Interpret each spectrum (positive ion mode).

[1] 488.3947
{327.2530 100 = C19H35O4+ | 57.0707 47 = C4H9+ | 127.1120 40 = C8H15O+ | 328.2562 13 | 109.1016 10 = C8H13+ | 67.0550 5 = C5H7+ | 74.0970 3 | 128.1155 2 | 58.0740 1}
Interpretation: Tentative composition C27H54NO6+. Retention 6.4 min.

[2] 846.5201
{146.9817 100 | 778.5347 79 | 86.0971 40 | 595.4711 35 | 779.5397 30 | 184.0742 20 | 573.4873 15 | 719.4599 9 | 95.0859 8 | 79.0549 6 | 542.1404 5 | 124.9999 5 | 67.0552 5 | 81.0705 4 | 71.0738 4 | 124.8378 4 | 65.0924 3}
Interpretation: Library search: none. Formula: undetermined. Fragments with one fitting formula: 95.0859 C7H11+, 86.0971 C5H12N+, 79.0549 C6H7+. Retention 6.4 min.

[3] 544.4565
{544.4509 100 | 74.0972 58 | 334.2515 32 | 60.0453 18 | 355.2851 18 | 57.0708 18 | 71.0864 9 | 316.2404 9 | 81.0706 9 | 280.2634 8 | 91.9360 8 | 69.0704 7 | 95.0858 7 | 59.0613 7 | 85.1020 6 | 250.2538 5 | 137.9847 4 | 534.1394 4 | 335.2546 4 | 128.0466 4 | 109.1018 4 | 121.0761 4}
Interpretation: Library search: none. Tentative formulas, best first: C31H62NO6+ (68% of fragment height). Assuming C31H62NO6+: assigned ions: 355.2851 C21H39O4+, 280.2634 C18H34NO+, 250.2538 C17H32N+, 109.1018 C8H13+, 95.0858 C7H11+, 85.1020 C6H13+, 81.0706 C6H9+, 71.0864 C5H11+, 69.0704 C5H9+, 57.0708 C4H9+. Retention 6.5 min.

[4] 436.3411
{149.0235 100 = C8H5O3+ | 71.0863 18 = C5H11+ | 167.0340 16 = C8H7O4+ | 57.0707 9 = C4H9+ | 279.1592 5 = C16H23O4+ | 150.0272 5 | 113.1329 3 | 391.2832 2 | 74.0970 2 | 91.9360 2 | 88.1126 1}
Interpretation: Ion C26H46NO4+, likely [M+NH4]+ of C26H42O4; structure open. Class: Benzene and substituted derivatives. (p = 0.92). Retention 6.5 min.
Candidates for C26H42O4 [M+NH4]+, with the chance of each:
Dinonyl phthalate, CCCCCCCCCOC(=O)c1ccccc1C(=O)OCCCCCCCCC, p=11%
Octyl decyl phthalate, CCCCCCCCCCOC(=O)c1ccccc1C(=O)OCCCCCCCC, p=5%
1-O-heptyl 2-O-undecyl benzene-1,2-dicarboxylate, CCCCCCCCCCCOC(=O)c1ccccc1C(=O)OCCCCCCC, p=4%
bis(2-ethylheptyl) benzene-1,2-dicarboxylate, CCCCCC(CC)COC(=O)c1ccccc1C(=O)OCC(CC)CCCCC, p=3%
other, p=77%

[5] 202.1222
{202.1227 100 = C13H16NO+ (precursor) | 174.0914 39 = C11H12NO+ (loss of C2H4) | 175.0949 3 | 112.1124 2 | 129.1389 1 | 173.0834 1 | 102.0920 1 | 145.0887 1}
Interpretation: Ion C13H16NO+, likely [M+H]+ of C13H15NO; structure open. Class: Quinolines and derivatives. (p = 0.74). Retention 6.5 min.
Candidates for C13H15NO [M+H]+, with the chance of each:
6-ethoxy-2,4-dimethylquinoline, CCOc1ccc2nc(C)cc(C)c2c1, p=42%
6-ethoxy-2,3-dimethylquinoline, CCOc1ccc2nc(C)c(C)cc2c1, p=3%
other, p=55%

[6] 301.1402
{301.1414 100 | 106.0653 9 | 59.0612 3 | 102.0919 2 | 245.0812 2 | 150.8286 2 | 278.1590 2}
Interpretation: Tentative composition C16H22NaO4+. May be an in-source fragment. Retention 6.5 min.

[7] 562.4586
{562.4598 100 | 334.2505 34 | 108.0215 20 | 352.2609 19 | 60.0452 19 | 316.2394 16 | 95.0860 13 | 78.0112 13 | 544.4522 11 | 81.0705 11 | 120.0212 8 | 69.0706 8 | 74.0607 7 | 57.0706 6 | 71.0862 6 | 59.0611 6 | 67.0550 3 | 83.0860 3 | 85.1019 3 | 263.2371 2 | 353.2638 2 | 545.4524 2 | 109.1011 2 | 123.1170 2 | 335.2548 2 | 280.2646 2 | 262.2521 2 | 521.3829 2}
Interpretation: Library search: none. Tentative formulas, best first: C33H60N3O4+ (97% of fragment height); C31H65NO5P+ (87% of fragment height). Fragments with one fitting formula: 123.1170 C9H15+, 109.1011 C8H13+, 95.0860 C7H11+, 85.1019 C6H13+, 83.0860 C6H11+, 81.0705 C6H9+, 74.0607 C3H8NO+, 71.0862 C5H11+, 69.0706 C5H9+, 67.0550 C5H7+, 60.0452 C2H6NO+, 59.0611 C2H7N2+, 57.0706 C4H9+. Retention 6.5 min.

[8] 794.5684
{184.0735 100 = C5H15NO4P+ | 86.0971 21 = C5H12N+ | 794.5723 10 = C45H81NO8P+ (precursor) | 125.0000 7 = C2H6O4P+ | 60.0816 4 | 185.0770 3 | 91.9292 1}
Interpretation: Tentative composition C45H81NO8P+. (p = 0.62). Retention 6.5 min.

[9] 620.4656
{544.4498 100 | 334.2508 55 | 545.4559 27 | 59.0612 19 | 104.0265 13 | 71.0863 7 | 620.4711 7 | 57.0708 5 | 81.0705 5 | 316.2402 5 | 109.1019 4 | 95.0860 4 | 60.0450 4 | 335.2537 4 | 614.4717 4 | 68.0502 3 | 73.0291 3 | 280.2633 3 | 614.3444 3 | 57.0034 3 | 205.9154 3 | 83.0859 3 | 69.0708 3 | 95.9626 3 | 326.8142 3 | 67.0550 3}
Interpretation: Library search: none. Formula: undetermined. Fragments with one fitting formula: 71.0863 C5H11+, 59.0612 C2H7N2+, 57.0708 C4H9+. Retention 6.5 min.

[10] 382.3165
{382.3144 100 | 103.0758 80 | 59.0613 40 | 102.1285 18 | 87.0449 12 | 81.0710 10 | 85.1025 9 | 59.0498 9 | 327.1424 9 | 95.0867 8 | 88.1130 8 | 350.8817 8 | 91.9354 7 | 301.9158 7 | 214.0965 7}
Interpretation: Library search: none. Formula: undetermined. Fragments with one fitting formula: 103.0758 C5H11O2+, 102.1285 C6H16N+, 95.0867 C7H11+, 88.1130 C5H14N+, 87.0449 C4H7O2+, 81.0710 C6H9+, 59.0613 C2H7N2+, 59.0498 C3H7O+. Retention 6.5 min.

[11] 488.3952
{327.2530 100 = C19H35O4+ | 57.0707 49 = C4H9+ | 127.1120 40 = C8H15O+ | 328.2564 13 | 109.1016 11 = C8H13+ | 67.0550 6 = C5H7+ | 74.0971 2 | 128.1155 2}
Interpretation: Tentative composition C27H54NO6+. Retention 6.6 min.

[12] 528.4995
{59.0612 100 | 71.0863 59 = C5H11+ | 57.0708 46 = C4H9+ | 85.1019 43 = C6H13+ | 129.0549 27 = C6H9O3+ | 311.2584 27 | 111.0445 26 = C6H7O2+ | 147.0652 22 = C6H11O4+ | 101.0602 22 = C5H9O2+ | 511.4745 13 = C32H63O4+ (loss of NH3) | 329.2688 8 = C19H37O4+ | 99.1174 6 = C7H15+ | 88.1127 5 | 528.4917 4 | 312.2593 4 | 83.0862 2 | 83.0498 2 | 512.4790 2 | 69.0704 2 | 281.2674 2 | 86.1053 2 | 72.0899 1 | 518.7938 1 | 307.8096 1 | 440.0427 1 | 102.1278 1 | 125.1324 1 | 58.0742 1}
Interpretation: Ion C32H66NO4+, likely [M+NH4]+ of C32H62O4; structure open. Class: Fatty Acyls. (p = 0.91). Retention 6.6 min.
Candidates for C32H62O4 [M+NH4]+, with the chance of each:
bis(11-methyldodecyl) hexanedioate, CC(C)CCCCCCCCCCOC(=O)CCCCC(=O)OCCCCCCCCCCC(C)C, p=16%
ditridecyl hexanedioate, CCCCCCCCCCCCCOC(=O)CCCCC(=O)OCCCCCCCCCCCCC, p=12%
other, p=72%

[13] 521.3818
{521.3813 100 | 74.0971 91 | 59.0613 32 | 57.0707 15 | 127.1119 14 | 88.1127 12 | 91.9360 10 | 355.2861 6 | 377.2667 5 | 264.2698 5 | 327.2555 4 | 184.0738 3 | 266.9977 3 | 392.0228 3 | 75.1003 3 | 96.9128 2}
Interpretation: Tentative composition C29H54NaO6+. A better scan would help confirm this. Some main peaks are unassigned, so the spectrum may be mixed. Retention 6.6 min.

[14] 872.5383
{804.5515 100 | 146.9818 98 = C2H5NaO4P+ | 621.4840 44 | 86.0973 34 = C5H12N+ | 184.0738 30 | 599.5045 16 | 805.5565 16 | 107.0857 9 = C8H11+ | 631.5449 9 | 501.9004 9 | 81.0705 8 = C6H9+ | 315.1685 8 | 749.8203 8 | 95.0863 8 = C7H11+ | 260.0387 8 | 77.9357 7 | 109.1022 7 = C8H13+ | 67.0550 7 = C5H7+ | 82.0276 6 = C2H5NNaO+ | 345.6740 6 | 82.9935 6}
Interpretation: Tentative composition C47H80NNaO10P+. Another ion of the same compound would help confirm this. (p = 0.70). Retention 6.6 min.

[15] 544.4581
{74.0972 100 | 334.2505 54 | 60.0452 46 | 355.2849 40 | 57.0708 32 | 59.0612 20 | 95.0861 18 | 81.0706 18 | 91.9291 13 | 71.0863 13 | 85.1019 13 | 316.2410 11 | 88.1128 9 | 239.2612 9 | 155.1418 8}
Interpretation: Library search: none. Formula: undetermined. Fragments with one fitting formula: 95.0861 C7H11+, 88.1128 C5H14N+, 85.1019 C6H13+, 81.0706 C6H9+, 74.0972 C4H12N+, 71.0863 C5H11+, 60.0452 C2H6NO+, 59.0612 C2H7N2+, 57.0708 C4H9+. Retention 6.6 min.

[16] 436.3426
{149.0235 100 = C8H5O3+ | 71.0863 18 = C5H11+ | 167.0339 16 = C8H7O4+ | 57.0707 6 = C4H9+ | 150.0271 5 | 279.1595 4 | 391.2839 2 | 113.1328 2 | 74.0972 2 | 59.0610 1 | 88.1126 1}
Interpretation: Ion C26H46NO4+, likely [M+NH4]+ of C26H42O4; structure open. Class: Benzene and substituted derivatives. (p = 0.93). Retention 6.6 min.
Candidates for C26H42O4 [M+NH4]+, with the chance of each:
Dinonyl phthalate, CCCCCCCCCOC(=O)c1ccccc1C(=O)OCCCCCCCCC, p=11%
Octyl decyl phthalate, CCCCCCCCCCOC(=O)c1ccccc1C(=O)OCCCCCCCC, p=5%
1-O-heptyl 2-O-undecyl benzene-1,2-dicarboxylate, CCCCCCCCCCCOC(=O)c1ccccc1C(=O)OCCCCCCC, p=4%
bis(2-ethylheptyl) benzene-1,2-dicarboxylate, CCCCCC(CC)COC(=O)c1ccccc1C(=O)OCC(CC)CCCCC, p=3%
other, p=77%

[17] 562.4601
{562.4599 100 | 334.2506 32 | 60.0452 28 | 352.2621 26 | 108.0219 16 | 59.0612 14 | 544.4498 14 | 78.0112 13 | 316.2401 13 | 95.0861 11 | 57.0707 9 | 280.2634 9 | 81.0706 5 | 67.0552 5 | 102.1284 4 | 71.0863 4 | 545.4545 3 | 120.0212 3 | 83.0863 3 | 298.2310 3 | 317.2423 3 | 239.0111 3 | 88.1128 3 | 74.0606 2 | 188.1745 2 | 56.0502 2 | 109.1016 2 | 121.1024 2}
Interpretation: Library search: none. Tentative formulas, best first: C31H65NO5P+ (88% of fragment height). If right, neutral C31H64NO5P, [M+H]+. Assuming C31H65NO5P+: fragment formulas: 544.4498 C31H63NO4P+, 352.2621 C17H39NO4P+, 334.2506 C17H37NO3P+, 280.2634 C18H34NO+, 121.1024 C9H13+, 109.1016 C8H13+, 102.1284 C6H16N+, 95.0861 C7H11+, 88.1128 C5H14N+, 83.0863 C6H11+, 81.0706 C6H9+, 74.0606 C3H8NO+, 71.0863 C5H11+, 67.0552 C5H7+, 60.0452 C2H6NO+, 57.0707 C4H9+, 56.0502 C3H6N+. Losses from the precursor: H2O to 544.4498. Retention 6.7 min.

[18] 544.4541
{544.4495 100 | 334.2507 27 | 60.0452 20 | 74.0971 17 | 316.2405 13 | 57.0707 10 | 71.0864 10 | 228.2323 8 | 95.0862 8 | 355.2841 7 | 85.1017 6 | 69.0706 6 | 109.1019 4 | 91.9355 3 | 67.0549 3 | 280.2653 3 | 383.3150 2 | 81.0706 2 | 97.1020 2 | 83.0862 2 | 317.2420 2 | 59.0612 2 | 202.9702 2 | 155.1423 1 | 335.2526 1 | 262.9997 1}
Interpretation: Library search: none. Formula: undetermined. Fragments with one fitting formula: 109.1019 C8H13+, 97.1020 C7H13+, 95.0862 C7H11+, 85.1017 C6H13+, 83.0862 C6H11+, 81.0706 C6H9+, 74.0971 C4H12N+, 71.0864 C5H11+, 69.0706 C5H9+, 67.0549 C5H7+, 60.0452 C2H6NO+, 59.0612 C2H7N2+, 57.0707 C4H9+. Retention 6.8 min.

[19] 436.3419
{149.0234 100 = C8H5O3+ | 167.0340 16 = C8H7O4+ | 71.0863 16 = C5H11+ | 57.0708 7 = C4H9+ | 150.0268 5 | 279.1598 5 = C16H23O4+ | 391.2833 3 | 113.1329 1 | 74.0972 1}
Interpretation: Ion C26H46NO4+, likely [M+NH4]+ of C26H42O4; structure open. Class: Benzene and substituted derivatives. (p = 0.93). Retention 6.8 min.
Candidates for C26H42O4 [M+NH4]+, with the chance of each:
Dinonyl phthalate, CCCCCCCCCOC(=O)c1ccccc1C(=O)OCCCCCCCCC, p=11%
Octyl decyl phthalate, CCCCCCCCCCOC(=O)c1ccccc1C(=O)OCCCCCCCC, p=5%
1-O-heptyl 2-O-undecyl benzene-1,2-dicarboxylate, CCCCCCCCCCCOC(=O)c1ccccc1C(=O)OCCCCCCC, p=4%
bis(2-ethylheptyl) benzene-1,2-dicarboxylate, CCCCCC(CC)COC(=O)c1ccccc1C(=O)OCC(CC)CCCCC, p=3%
other, p=77%

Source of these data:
Species: Homo sapiens
Study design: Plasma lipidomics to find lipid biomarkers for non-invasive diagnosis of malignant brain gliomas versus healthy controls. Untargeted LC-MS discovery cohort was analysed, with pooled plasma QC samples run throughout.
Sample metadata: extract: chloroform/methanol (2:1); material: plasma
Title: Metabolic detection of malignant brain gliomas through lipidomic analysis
Tags: Malignant brain gliomas, Lipidomics
MassIVE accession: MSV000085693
